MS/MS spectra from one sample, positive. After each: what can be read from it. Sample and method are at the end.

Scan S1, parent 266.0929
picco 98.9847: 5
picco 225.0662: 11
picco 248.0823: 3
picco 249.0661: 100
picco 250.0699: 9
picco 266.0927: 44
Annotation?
No formula scored well. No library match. It comes off at 2015 s.

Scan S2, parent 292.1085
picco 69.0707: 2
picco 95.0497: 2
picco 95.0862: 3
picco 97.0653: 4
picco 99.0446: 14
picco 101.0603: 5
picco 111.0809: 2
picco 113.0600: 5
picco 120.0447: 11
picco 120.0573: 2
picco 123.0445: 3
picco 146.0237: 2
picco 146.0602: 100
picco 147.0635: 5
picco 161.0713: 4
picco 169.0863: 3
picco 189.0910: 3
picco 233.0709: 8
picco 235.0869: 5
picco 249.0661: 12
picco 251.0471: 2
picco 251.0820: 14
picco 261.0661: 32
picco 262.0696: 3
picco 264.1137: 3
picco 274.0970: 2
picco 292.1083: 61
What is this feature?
Fragments with one fitting formula: 101.0603 C5H9O2+, 99.0446 C5H7O2+. No formula scored well. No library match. It comes off at 2026 s.

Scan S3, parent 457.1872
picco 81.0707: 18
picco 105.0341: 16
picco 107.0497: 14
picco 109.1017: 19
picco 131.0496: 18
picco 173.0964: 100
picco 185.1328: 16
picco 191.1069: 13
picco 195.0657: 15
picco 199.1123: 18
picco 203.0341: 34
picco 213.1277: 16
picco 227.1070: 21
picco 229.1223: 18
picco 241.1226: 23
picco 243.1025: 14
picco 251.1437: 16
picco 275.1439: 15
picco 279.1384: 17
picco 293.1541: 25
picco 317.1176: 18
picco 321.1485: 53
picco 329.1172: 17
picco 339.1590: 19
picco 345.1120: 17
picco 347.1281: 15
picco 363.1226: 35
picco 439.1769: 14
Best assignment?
Fragments with one fitting formula: 109.1017 C8H13+, 107.0497 C7H7O+. No formula scored well. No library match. It comes off at 2017 s.

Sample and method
Species: Aspergillus terreus
Acquired on: Q Exactive
Study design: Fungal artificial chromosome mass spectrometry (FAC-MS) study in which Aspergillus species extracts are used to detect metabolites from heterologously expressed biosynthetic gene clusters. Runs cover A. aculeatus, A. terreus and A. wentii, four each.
Study: FAC-MS A terreus
MassIVE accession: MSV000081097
